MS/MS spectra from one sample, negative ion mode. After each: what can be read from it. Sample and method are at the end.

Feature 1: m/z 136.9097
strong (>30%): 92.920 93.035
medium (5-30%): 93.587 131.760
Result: Likely inorganic or metal-containing ion. This scan alone may not settle the call. Eluted at 6.2 min. Energy setting: 57.

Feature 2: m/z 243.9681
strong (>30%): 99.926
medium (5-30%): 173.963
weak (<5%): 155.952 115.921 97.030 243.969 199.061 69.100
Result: Likely inorganic or metal-containing ion. Eluted at 3.8 min. Energy setting: 57.

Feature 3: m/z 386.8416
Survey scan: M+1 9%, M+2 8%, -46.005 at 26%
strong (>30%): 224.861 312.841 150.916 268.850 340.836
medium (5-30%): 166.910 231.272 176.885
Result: Likely inorganic or metal-containing ion. Eluted at 5.3 min. Energy setting: 57.

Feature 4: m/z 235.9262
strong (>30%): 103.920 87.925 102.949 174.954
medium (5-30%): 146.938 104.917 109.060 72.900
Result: Likely inorganic or metal-containing ion. Eluted at 5.4 min. Energy setting: 57.

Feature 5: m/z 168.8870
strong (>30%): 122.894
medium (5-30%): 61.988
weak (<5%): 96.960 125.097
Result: Likely inorganic or metal-containing ion. Eluted at 2.2 min. Energy setting: 57.

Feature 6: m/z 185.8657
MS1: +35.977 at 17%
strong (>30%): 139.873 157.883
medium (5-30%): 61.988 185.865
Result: Likely inorganic or metal-containing ion. Eluted at 6.4 min. Energy setting: 57.

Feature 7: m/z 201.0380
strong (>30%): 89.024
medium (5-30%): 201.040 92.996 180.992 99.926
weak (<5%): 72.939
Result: Best ion formula, uncertain: C6H10NaO6-. This ion alone may not settle the call. Eluted at 3.8 min. Energy setting: 57.

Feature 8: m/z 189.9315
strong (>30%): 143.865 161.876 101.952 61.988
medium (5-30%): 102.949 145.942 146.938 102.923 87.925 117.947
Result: Likely inorganic or metal-containing ion. The spectrum may be mixed. Eluted at 4.7 min. Energy setting: 57.

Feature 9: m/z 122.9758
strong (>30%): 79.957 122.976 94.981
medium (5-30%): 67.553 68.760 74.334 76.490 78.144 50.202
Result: Likely formula C2H4O4S ([M-H]-, ion C2H3O4S-). Likely class: Organic sulfonic acids and derivatives. Eluted at 4.0 min. Energy setting: 57.
Ranked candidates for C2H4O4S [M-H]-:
- Sulfoacetaldehyde, O=CCS(=O)(=O)O, p=0.48
- oxirane-2-sulfonic acid, O=S(=O)(O)C1CO1, p=0.04
- not listed, p=0.48

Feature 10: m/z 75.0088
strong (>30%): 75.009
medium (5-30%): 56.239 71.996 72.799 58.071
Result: Composition C2H3O3-; not identified further. This scan alone may not settle the call. Eluted at 6.3 min. Energy setting: 57.

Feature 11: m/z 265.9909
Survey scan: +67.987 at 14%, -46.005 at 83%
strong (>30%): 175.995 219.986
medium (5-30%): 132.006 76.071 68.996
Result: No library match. Formula candidates: C6H8N3O5S2- (60% of fragment height). Mass differences fit CH2O2 to 219.986. Eluted at 3.3 min. Energy setting: 57.

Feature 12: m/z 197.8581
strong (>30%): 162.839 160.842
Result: Likely inorganic or metal-containing ion. The spectrum may be mixed. Eluted at 6.7 min. Energy setting: 57.

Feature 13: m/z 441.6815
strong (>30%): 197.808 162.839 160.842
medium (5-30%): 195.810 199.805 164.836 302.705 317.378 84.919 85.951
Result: Likely inorganic or metal-containing ion. Eluted at 6.6 min. Energy setting: 57.

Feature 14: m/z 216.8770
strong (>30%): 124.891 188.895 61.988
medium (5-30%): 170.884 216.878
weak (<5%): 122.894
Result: Likely inorganic or metal-containing ion. Eluted at 2.3 min. Energy setting: 57.

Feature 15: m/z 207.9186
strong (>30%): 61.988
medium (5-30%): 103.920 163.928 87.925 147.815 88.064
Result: Likely inorganic or metal-containing ion. Eluted at 4.9 min. Energy setting: 57.

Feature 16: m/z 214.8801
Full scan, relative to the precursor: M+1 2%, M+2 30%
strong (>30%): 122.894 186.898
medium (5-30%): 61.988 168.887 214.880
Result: Likely inorganic or metal-containing ion. Eluted at 2.3 min. Energy setting: 57.

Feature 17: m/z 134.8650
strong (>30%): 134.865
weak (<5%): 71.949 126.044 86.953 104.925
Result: Likely inorganic or metal-containing ion. Eluted at 5.1 min. Energy setting: 57.

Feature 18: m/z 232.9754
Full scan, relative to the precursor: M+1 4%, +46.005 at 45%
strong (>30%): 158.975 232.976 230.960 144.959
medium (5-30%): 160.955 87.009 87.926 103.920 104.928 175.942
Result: Likely inorganic or metal-containing ion. Eluted at 3.8 min. Energy setting: 57.

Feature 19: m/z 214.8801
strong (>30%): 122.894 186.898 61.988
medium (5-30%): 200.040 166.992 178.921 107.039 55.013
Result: Likely inorganic or metal-containing ion. Eluted at 3.6 min. Energy setting: 57.

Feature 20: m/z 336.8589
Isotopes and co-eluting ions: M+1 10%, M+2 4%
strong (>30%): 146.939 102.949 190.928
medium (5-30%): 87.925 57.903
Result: Likely inorganic or metal-containing ion. Eluted at 5.1 min. Energy setting: 57.

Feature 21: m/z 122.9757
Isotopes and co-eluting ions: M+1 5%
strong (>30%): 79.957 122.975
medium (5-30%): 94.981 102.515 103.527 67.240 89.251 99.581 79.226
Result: Likely formula C2H4O4S ([M-H]-, ion C2H3O4S-). Likely class: Organic sulfonic acids and derivatives. Eluted at 3.7 min. Energy setting: 57.
Ranked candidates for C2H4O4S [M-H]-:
- Sulfoacetaldehyde, O=CCS(=O)(=O)O, p=0.48
- oxirane-2-sulfonic acid, O=S(=O)(O)C1CO1, p=0.04
- not listed, p=0.48

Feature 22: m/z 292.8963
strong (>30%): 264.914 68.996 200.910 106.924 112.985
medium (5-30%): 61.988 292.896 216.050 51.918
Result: Likely inorganic or metal-containing ion. Eluted at 2.3 min. Energy setting: 57.

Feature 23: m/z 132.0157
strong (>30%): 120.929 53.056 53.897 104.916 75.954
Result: Likely inorganic or metal-containing ion. Eluted at 2.7 min. Energy setting: 57.

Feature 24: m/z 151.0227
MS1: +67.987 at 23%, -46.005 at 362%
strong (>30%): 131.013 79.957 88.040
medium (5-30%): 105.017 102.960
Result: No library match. No formula scored well. Mass differences fit CH2O2 to 105.017. Eluted at 3.0 min. Energy setting: 57.

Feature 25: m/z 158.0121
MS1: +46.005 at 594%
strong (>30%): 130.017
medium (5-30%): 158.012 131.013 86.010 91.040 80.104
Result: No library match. No formula scored well. Mass differences fit CO to 130.017. Eluted at 2.9 min. Energy setting: 57.

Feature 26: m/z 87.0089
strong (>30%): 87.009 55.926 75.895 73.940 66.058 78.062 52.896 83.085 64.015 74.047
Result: Best ion formula, uncertain: C3H3O3-. Some main peaks are unassigned, so the spectrum may be mixed. Eluted at 3.9 min. Energy setting: 57.

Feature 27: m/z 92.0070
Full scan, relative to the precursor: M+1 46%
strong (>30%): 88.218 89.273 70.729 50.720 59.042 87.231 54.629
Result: Best ion formula, uncertain: C2H3O4-. What was isolated is the M+1 isotope of that ion. Eluted at 2.2 min. Energy setting: 57.

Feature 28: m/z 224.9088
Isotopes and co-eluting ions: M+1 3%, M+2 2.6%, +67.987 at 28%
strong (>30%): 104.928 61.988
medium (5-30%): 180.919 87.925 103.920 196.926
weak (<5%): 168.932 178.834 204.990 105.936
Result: Likely inorganic or metal-containing ion. Eluted at 2.3 min. Energy setting: 57.

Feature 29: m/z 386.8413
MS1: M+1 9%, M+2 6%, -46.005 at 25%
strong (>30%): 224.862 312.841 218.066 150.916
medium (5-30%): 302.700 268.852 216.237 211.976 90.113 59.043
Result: Likely inorganic or metal-containing ion. Eluted at 6.2 min. Energy setting: 57.

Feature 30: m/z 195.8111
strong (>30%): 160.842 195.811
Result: Likely inorganic or metal-containing ion. This scan alone may not settle the call. Eluted at 6.7 min. Energy setting: 57.

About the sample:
Acquired on: Thermo Q Exactive HF hybrid Orbitrap
Study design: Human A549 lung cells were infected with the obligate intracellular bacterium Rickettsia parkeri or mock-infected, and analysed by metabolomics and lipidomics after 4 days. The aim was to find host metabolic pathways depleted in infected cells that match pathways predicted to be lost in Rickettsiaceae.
Run type: blank
Data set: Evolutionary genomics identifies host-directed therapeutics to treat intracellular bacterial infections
